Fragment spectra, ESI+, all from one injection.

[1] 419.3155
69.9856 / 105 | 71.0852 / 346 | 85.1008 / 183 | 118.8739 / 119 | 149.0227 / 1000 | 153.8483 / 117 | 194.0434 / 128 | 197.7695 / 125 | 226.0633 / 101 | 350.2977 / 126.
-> Ion C26H43O4+, likely [M+H]+ of C26H42O4; structure open. Class: Benzene and substituted derivatives. A better scan would help confirm this. RT 0.0 min. CE 35.
Possible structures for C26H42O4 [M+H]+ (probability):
30% Diisononyl phthalate, CC(C)CCCCCCOC(=O)c1ccccc1C(=O)OCCCCCCC(C)C
11% Maxacalcitol, C=C1C(=CC=C2CCCC3(C)C2CCC3C(C)OCCC(C)(C)O)CC(O)CC1O
6% Octyl decyl phthalate, CCCCCCCCCCOC(=O)c1ccccc1C(=O)OCCCCCCCC
5% Dinonyl phthalate, CCCCCCCCCOC(=O)c1ccccc1C(=O)OCCCCCCCCC
48% other

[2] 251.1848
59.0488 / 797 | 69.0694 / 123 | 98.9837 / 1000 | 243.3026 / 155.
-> Composition C12H27O5+; not identified further. A better scan would help confirm this. Some main peaks are unassigned, so the spectrum may be mixed. RT 0.0 min. CE 35.

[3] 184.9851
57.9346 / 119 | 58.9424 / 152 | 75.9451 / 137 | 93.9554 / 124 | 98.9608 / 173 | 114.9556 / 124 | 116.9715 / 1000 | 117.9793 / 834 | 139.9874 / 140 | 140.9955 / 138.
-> Reads as inorganic or metal-containing ion. RT 0.0 min. CE 35.

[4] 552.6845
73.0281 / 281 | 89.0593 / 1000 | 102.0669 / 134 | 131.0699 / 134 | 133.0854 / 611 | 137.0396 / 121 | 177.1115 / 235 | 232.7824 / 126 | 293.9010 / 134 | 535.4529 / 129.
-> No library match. Formula: undetermined. The spectrum may be mixed. RT 0.0 min. CE 35.

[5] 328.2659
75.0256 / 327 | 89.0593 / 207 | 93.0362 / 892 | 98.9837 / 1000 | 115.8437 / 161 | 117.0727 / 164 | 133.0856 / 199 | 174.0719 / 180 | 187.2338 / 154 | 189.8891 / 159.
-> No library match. Formula: undetermined. The spectrum may be mixed. RT 0.0 min. CE 35.

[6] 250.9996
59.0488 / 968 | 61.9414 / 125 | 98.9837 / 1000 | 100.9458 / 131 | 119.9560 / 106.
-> [M+H]+ of C6H13Cl2O4P; best candidate, uncertain: Bis-(1-chloro-2-propyl) phosphate, CC(CCl)OP(=O)(O)OC(C)CCl. The spectrum may be mixed. RT 0.0 min. CE 35.
Possible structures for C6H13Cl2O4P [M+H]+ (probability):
69% Bis-(1-chloro-2-propyl) phosphate, CC(CCl)OP(=O)(O)OC(C)CCl
31% other

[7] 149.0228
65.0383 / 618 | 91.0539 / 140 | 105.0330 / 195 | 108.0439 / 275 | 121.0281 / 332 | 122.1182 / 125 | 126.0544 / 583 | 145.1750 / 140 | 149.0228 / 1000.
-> Composition C8H5O3+; not identified further. RT 0.1 min. CE 35.

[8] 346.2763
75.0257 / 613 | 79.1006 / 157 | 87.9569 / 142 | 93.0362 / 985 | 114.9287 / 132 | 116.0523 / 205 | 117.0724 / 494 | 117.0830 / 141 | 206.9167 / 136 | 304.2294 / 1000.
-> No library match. Candidate ion formulas, none certain: C19H40NO2S+ (score 0.64, explains 68%). Top candidate: [M+H]+ of C19H39NO2S. Neutral losses: C3H6 to 304.2294. RT 0.1 min. CE 35.

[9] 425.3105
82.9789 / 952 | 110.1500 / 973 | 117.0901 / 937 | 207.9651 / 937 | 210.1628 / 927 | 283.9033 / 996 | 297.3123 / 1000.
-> Ion formula probably C21H45O8+. Some main peaks are unassigned, so the spectrum may be mixed. RT 0.1 min. CE 35.

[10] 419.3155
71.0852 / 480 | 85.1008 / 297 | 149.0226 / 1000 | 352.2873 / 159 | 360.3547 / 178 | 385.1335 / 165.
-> [M+H]+ of C26H42O4; probably Diisononyl phthalate, CC(C)CCCCCCOC(=O)c1ccccc1C(=O)OCCCCCCC(C)C or a near isomer. Class: Benzene and substituted derivatives. RT 0.1 min. CE 35.
Possible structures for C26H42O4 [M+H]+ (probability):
33% Diisononyl phthalate, CC(C)CCCCCCOC(=O)c1ccccc1C(=O)OCCCCCCC(C)C
9% Bis(3,5,5-trimethylhexyl) phthalate, CC(CCOC(=O)c1ccccc1C(=O)OCCC(C)CC(C)(C)C)CC(C)(C)C
5% bis(2,4-dimethylheptyl) benzene-1,2-dicarboxylate, CCCC(C)CC(C)COC(=O)c1ccccc1C(=O)OCC(C)CC(C)CCC
4% Dinonyl phthalate, CCCCCCCCCOC(=O)c1ccccc1C(=O)OCCCCCCCCC
49% other

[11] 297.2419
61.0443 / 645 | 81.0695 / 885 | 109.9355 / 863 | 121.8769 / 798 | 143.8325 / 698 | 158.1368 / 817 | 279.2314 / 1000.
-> Ion C18H33O3+, likely [M+H]+ of C18H32O3; structure open. Some main peaks are unassigned, so the spectrum may be mixed. RT 0.1 min. CE 35.

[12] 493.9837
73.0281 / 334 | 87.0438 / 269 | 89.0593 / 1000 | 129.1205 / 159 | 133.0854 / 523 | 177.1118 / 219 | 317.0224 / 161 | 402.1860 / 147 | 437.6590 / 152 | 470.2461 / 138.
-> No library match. Formula: undetermined. The spectrum may be mixed. RT 0.1 min. CE 35.

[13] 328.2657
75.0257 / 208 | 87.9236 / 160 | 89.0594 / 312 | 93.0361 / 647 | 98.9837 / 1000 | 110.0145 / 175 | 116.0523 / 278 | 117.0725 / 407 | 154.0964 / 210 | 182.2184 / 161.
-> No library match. Formula: undetermined. RT 0.1 min. CE 35.

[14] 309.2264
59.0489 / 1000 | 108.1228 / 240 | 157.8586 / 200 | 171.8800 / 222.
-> [M+H]+ of C15H32O6; best candidate, uncertain: PPG (5), CC(O)COC(C)COC(C)COC(C)COC(C)CO. RT 0.1 min. CE 35.
Possible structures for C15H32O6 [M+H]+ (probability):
68% PPG (5), CC(O)COC(C)COC(C)COC(C)COC(C)CO
32% other

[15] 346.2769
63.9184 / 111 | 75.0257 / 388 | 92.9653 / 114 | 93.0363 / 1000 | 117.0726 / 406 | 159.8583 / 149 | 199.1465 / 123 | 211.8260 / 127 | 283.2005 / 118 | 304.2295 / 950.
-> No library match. Candidate ion formulas, none certain: C19H40NO2S+ (score 0.10, explains 61%). Neutral losses: C3H6 to 304.2295. RT 0.1 min. CE 35.

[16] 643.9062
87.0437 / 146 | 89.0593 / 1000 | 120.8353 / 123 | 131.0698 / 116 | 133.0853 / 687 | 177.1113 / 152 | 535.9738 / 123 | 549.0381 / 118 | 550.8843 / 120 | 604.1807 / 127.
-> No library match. Formula: undetermined. The spectrum may be mixed. RT 0.1 min. CE 35.

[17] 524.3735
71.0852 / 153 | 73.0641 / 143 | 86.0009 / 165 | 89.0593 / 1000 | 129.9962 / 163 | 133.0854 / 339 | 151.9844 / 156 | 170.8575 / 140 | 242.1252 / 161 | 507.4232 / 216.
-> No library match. Formula: undetermined. The spectrum may be mixed. RT 0.1 min. CE 35.

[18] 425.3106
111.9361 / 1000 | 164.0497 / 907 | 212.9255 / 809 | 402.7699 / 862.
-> Ion formula probably C21H45O8+. A better scan would help confirm this. Some main peaks are unassigned, so the spectrum may be mixed. RT 0.1 min. CE 35.

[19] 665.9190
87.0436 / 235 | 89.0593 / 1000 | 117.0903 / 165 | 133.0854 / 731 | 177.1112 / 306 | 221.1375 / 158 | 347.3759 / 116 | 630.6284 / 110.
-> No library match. Formula: undetermined. The spectrum may be mixed. RT 0.1 min. CE 35.

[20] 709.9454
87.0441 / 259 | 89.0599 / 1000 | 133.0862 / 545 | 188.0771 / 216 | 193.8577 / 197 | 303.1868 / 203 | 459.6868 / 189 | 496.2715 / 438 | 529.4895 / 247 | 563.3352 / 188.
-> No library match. Formula: undetermined. The spectrum may be mixed. RT 0.1 min. CE 35.

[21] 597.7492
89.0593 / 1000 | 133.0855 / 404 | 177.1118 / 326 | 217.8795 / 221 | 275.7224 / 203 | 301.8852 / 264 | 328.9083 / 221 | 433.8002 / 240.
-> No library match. Formula: undetermined. The spectrum may be mixed. RT 0.1 min. CE 35.

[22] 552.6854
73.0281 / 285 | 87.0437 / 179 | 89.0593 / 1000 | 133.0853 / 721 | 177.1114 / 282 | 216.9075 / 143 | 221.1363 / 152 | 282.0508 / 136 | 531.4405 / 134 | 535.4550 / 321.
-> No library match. Formula: undetermined. The spectrum may be mixed. RT 0.2 min. CE 35.

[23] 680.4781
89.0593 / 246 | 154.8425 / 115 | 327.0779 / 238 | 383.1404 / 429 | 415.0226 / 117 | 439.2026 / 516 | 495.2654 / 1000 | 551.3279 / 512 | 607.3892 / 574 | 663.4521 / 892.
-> [M+NH4]+ of C42H63O4P; best candidate, uncertain: Tris(2,4-di-tert-butylphenyl)phosphate, CC(C)(C)c1ccc(OP(=O)(Oc2ccc(C(C)(C)C)cc2C(C)(C)C)Oc2ccc(C(C)(C)C)cc2C(C)(C)C)c(C(C)(C)C)c1. Class: Organic phosphoric acids and derivatives. RT 0.2 min. CE 35.
Possible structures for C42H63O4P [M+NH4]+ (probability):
51% Tris(2,4-di-tert-butylphenyl)phosphate, CC(C)(C)c1ccc(OP(=O)(Oc2ccc(C(C)(C)C)cc2C(C)(C)C)Oc2ccc(C(C)(C)C)cc2C(C)(C)C)c(C(C)(C)C)c1
49% other

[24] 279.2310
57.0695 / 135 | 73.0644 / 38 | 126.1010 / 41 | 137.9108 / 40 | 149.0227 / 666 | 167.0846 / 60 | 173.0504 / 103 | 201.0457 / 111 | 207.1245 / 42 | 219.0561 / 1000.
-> Ion formula probably C18H31O2+. This ion alone may not settle the call. Some main peaks are unassigned, so the spectrum may be mixed. The spectrum may be mixed. RT 0.2 min. CE 35.

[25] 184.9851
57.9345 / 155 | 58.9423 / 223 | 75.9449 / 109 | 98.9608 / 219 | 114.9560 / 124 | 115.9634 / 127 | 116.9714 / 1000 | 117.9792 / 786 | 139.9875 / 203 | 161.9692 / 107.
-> Reads as inorganic or metal-containing ion. RT 0.2 min. CE 35.

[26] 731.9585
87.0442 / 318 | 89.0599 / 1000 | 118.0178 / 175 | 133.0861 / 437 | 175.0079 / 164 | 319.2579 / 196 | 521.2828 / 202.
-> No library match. Formula: undetermined. The spectrum may be mixed. RT 0.2 min. CE 35.

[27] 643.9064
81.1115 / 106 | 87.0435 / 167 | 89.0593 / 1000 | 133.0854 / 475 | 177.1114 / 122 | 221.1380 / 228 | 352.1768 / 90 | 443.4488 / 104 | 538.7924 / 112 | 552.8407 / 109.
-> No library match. Formula: undetermined. The spectrum may be mixed. RT 0.2 min. CE 35.

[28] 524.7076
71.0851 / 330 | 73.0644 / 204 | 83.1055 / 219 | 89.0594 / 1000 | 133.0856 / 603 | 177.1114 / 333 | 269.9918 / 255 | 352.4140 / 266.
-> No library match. Formula: undetermined. The spectrum may be mixed. RT 0.2 min. CE 35.

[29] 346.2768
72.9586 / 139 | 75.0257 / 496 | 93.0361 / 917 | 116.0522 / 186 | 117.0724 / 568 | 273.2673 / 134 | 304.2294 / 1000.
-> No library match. Candidate ion formulas, none certain: C19H40NO2S+ (score 0.80, explains 84%). Top candidate: [M+H]+ of C19H39NO2S. Neutral losses: C3H6 to 304.2294. RT 0.2 min. CE 35.

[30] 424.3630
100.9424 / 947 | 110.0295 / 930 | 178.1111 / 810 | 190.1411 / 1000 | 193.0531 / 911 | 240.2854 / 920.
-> Ion formula probably C22H50NO6+. A better scan would help confirm this. Some main peaks are unassigned, so the spectrum may be mixed. RT 0.2 min. CE 35.

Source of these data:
Source: Homo sapiens
MS platform: Obitrap ID-X Tribrid
Study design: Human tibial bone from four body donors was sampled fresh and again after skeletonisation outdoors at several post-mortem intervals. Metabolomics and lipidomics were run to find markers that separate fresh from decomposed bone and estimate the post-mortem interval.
Time: 2-10 days (fresh, pre-placement)
Method: HILIC, positive ESI, metabolomics
Material: tibial bone
Clinical group: deceased body donor
Decomposition stage: Fresh
Data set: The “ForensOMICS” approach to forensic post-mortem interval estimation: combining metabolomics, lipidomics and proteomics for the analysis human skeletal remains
